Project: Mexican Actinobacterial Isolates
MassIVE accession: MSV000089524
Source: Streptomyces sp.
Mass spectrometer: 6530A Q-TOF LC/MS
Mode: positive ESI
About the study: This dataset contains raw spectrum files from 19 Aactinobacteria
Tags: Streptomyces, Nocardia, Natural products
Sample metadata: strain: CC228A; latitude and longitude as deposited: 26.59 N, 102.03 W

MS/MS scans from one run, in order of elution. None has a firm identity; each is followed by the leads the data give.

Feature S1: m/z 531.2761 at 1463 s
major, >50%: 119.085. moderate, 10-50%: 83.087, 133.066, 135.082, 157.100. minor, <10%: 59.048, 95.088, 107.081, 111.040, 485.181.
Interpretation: By mass alone: 83.087 C6H11+, 59.048 C3H7O+.

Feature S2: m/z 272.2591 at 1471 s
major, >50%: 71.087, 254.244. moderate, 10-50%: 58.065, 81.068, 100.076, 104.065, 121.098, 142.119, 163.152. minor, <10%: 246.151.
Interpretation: Ion C16H34NO2+, likely [M+H]+ of C16H33NO2; structure open.

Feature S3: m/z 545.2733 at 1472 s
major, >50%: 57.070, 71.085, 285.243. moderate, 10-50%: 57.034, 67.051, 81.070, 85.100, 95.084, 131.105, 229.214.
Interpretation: A weak lead: LPI 14:0, C23H45O12P, [M+H]+. Confidence 0.66.
Peak assignments: 57.034 C3H5O+; 57.070 C4H9+; 71.085 C5H11+; 81.070 C6H9+; 85.100 C6H13+; 95.084 C7H11+; 131.105 C7H15O2+; 229.214 C14H29O2+; 285.243 C17H33O3+

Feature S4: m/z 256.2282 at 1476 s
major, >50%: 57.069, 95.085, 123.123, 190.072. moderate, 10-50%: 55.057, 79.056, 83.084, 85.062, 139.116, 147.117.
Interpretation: Composition C15H30NO2+; not identified further. Much of the strong signal is not assigned to this ion.

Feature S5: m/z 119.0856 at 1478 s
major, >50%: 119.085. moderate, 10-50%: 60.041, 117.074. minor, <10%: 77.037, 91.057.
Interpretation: Composition C9H11+; not identified further.

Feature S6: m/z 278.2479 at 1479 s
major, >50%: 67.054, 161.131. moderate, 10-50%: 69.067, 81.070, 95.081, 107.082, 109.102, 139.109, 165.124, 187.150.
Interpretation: Tentative composition C18H32NO+. Confidence 0.64.
Peak assignments: 67.054 C5H7+; 81.070 C6H9+; 109.102 C8H13+; 161.131 C12H17+

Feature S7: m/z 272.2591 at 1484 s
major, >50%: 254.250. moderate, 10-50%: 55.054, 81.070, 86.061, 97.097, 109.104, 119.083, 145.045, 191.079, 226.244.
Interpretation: Ion C16H34NO2+, likely [M+H]+ of C16H33NO2; structure open. Confidence 0.72.
Peak assignments: 55.054 C4H7+; 81.070 C6H9+; 86.061 C4H8NO+; 254.250 C16H32NO+

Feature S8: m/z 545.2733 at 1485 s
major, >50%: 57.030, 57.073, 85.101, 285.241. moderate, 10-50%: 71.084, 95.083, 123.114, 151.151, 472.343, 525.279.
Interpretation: A weak lead: LPI 14:0, C23H45O12P, [M+H]+. Much of the strong signal is not assigned to this ion.

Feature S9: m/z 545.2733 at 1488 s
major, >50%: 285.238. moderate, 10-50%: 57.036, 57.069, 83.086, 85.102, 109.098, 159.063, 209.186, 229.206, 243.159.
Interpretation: Tentative composition C23H46O12P+. Much of the strong signal is not assigned to this ion.

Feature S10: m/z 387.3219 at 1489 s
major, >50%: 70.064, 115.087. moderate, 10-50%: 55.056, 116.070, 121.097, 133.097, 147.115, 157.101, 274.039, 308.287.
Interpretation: [M+H]+ of C21H42N2O4; a weak lead is 3-hydroxyhexadecanoyl ornithine, CCCCCCCCCCCCCC(O)CC(=O)NC(CCCN)C(=O)O or something close to it. Likely class: Carboxylic acids and derivatives. Confidence 0.68.
Peak assignments: 55.056 C4H7+; 70.064 C4H8N+; 115.087 C5H11N2O+; 116.070 C5H10NO2+; 121.097 C4H13N2O2+; 133.097 C5H13N2O2+; 147.115 C6H15N2O2+; 157.101 C12H13+
Candidates for C21H42N2O4 [M+H]+, with the chance of each: 0.50 3-hydroxyhexadecanoyl ornithine, CCCCCCCCCCCCCC(O)CC(=O)NC(CCCN)C(=O)O; 0.50 something else

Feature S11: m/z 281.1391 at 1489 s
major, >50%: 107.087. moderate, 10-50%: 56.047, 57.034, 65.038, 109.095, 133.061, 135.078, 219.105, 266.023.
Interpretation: By mass alone: 107.087 C8H11+, 57.034 C3H5O+.

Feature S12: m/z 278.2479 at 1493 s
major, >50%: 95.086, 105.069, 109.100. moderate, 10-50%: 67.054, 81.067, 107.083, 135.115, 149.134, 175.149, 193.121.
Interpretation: Tentative composition C18H32NO+. Confidence 0.61.
Peak assignments: 67.054 C5H7+; 95.086 C7H11+; 105.069 C8H9+; 109.100 C8H13+; 135.115 C10H15+; 149.134 C11H17+; 175.149 C13H19+

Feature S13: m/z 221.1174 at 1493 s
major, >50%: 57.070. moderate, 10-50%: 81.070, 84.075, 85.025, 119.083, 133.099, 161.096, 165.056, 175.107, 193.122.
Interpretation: Ion C13H17O3+, likely [M+H]+ of C13H16O3; structure open. Confidence 0.84.
Peak assignments: 57.070 C4H9+; 81.070 C6H9+; 161.096 C11H13O+; 165.056 C9H9O3+; 193.122 C12H17O2+

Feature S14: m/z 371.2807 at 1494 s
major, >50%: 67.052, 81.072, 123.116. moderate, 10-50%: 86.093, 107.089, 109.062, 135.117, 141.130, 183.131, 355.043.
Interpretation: Tentative composition C21H39O5+. Much of the strong signal is not assigned to this ion.

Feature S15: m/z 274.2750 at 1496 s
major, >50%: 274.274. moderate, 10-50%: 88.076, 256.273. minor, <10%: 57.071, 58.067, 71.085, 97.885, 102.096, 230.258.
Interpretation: [M+H]+ of C16H35NO2; a weak lead is Lauryldiethanolamine, CCCCCCCCCCCCN(CCO)CCO or something close to it. Confidence 0.52.
Peak assignments: 57.071 C4H9+; 58.067 C3H8N+; 71.085 C5H11+; 88.076 C4H10NO+; 274.274 C16H36NO2+ (precursor)
Candidates, with the chance of each: 0.52 Lauryldiethanolamine, CCCCCCCCCCCCN(CCO)CCO as [M+H]+; 0.05 Palmitic acid, CCCCCCCCCCCCCCCC(=O)O as [M+NH4]+; 0.43 something else

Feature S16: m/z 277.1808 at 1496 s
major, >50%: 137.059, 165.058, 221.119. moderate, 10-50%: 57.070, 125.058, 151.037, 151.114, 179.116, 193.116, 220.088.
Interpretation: Ion C17H25O3+, likely [M+H]+ of C17H24O3; structure open. Confidence 0.87.
Peak assignments: 57.070 C4H9+; 125.058 C7H9O2+; 137.059 C8H9O2+; 151.114 C10H15O+; 221.119 C13H17O3+

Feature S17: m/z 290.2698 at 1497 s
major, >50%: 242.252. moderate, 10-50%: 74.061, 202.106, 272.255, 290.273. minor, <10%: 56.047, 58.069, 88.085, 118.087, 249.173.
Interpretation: Tentative composition C16H36NO3+. This scan alone may not settle the call. Much of the strong signal is not assigned to this ion.

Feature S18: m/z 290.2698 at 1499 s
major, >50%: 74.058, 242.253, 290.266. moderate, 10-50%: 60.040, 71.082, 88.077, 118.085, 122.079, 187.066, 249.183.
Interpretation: Tentative composition C16H36NO3+. This scan alone may not settle the call. Much of the strong signal is not assigned to this ion.

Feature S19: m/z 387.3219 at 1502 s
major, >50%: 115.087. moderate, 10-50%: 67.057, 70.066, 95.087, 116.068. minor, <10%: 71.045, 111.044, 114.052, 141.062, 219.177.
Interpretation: Ion C21H43N2O4+, likely [M+H]+ of C21H42N2O4; structure open. Confidence 0.76.
Peak assignments: 70.066 C4H8N+; 95.087 C7H11+; 111.044 C6H7O2+; 115.087 C5H11N2O+

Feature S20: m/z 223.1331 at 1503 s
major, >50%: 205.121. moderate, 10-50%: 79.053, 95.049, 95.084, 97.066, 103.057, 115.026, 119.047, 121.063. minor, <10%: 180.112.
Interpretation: Ion C13H19O3+, likely [M+H]+ of C13H18O3; structure open. Confidence 0.70.
Peak assignments: 79.053 C6H7+; 95.049 C6H7O+; 95.084 C7H11+; 97.066 C6H9O+; 205.121 C13H17O2+
Candidates for C13H18O3 [M+H]+, with the chance of each: 0.14 2-hydroxy-3,5-di(propan-2-yl)benzoic acid, CC(C)c1cc(C(=O)O)c(O)c(C(C)C)c1; 0.86 something else

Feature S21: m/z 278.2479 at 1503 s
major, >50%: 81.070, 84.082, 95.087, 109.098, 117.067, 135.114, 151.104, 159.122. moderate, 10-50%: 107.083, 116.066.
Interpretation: Tentative composition C18H32NO+. Much of the strong signal is not assigned to this ion.

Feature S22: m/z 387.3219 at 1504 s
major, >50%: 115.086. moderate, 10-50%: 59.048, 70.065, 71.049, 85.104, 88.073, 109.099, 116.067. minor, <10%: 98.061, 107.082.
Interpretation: [M+H]+ of C21H42N2O4; a weak lead is 3-hydroxyhexadecanoyl ornithine, CCCCCCCCCCCCCC(O)CC(=O)NC(CCCN)C(=O)O or something close to it. Likely class: Carboxylic acids and derivatives. Confidence 0.66.
Peak assignments: 59.048 C3H7O+; 70.065 C4H8N+; 71.049 C4H7O+; 98.061 C5H8NO+; 107.082 C3H11N2O2+; 115.086 C5H11N2O+
Candidates for C21H42N2O4 [M+H]+, with the chance of each: 0.26 3-hydroxyhexadecanoyl ornithine, CCCCCCCCCCCCCC(O)CC(=O)NC(CCCN)C(=O)O; 0.74 something else

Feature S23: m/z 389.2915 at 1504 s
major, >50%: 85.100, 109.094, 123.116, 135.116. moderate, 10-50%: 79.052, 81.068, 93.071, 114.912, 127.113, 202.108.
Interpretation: By mass alone: 93.071 C7H9+, 85.100 C6H13+. Tentative formulas, best first: C22H37N4O2+, score 0.20.

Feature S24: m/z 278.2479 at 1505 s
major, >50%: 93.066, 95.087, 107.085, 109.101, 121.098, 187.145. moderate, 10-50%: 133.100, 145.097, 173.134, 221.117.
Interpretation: Tentative composition C18H32NO+. Much of the strong signal is not assigned to this ion.

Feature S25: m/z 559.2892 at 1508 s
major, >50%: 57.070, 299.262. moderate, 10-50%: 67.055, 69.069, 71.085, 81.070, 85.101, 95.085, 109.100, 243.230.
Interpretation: Tentative composition C24H48O12P+. Likely class: Glycerophospholipids. Confidence 0.82.
Peak assignments: 57.070 C4H9+; 67.055 C5H7+; 69.069 C5H9+; 71.085 C5H11+; 81.070 C6H9+; 85.101 C6H13+; 95.085 C7H11+; 109.100 C8H13+; 243.230 C15H31O2+

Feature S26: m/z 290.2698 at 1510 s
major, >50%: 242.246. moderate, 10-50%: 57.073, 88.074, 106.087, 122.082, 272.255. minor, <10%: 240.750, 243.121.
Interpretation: Ion C16H36NO3+, likely [M+H]+ of C16H35NO3; structure open. Likely class: Organonitrogen compounds. Confidence 0.84.
Peak assignments: 88.074 C4H10NO+; 106.087 C4H12NO2+; 122.082 C4H12NO3+; 242.246 C15H32NO+
Candidates for C16H35NO3 [M+H]+, with the chance of each: 0.49 N,N-bis(2-hydroxyethyl)dodecan-1-amine oxide, CCCCCCCCCCCC[N+]([O-])(CCO)CCO; 0.51 something else

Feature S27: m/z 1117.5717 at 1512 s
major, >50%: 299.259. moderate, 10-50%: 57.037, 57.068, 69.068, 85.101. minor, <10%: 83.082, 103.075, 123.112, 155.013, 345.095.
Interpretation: Ion C48H95O24P2+, likely [2M+H]+ of C24H47O12P; structure open. This ion alone may not settle the call. Confidence 0.78.
Peak assignments: 57.068 C4H9+; 85.101 C6H13+; 103.075 C5H11O2+; 299.259 C18H35O3+

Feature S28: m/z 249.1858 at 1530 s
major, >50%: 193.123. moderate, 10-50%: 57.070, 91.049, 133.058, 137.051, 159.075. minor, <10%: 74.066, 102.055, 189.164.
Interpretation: Neutral losses: C4H8 to 193.123. By mass alone: 57.070 C4H9+.

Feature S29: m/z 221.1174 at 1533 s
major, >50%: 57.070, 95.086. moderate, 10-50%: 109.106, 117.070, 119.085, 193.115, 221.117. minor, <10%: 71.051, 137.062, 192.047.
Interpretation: Ion C13H17O3+, likely [M+H]+ of C13H16O3; structure open. Confidence 0.85.
Peak assignments: 57.070 C4H9+; 95.086 C7H11+; 117.070 C9H9+; 119.085 C9H11+; 221.117 C13H17O3+ (precursor)
Candidates for C13H16O3 [M+H]+, with the chance of each: 0.30 pibecarb, CC(C)(C)C(=O)OCC(=O)c1ccccc1; 0.70 something else

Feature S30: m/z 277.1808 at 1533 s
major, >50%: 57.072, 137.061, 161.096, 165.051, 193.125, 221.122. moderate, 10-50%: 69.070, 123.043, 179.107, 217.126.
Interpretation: Ion C17H25O3+, likely [M+H]+ of C17H24O3; structure open.
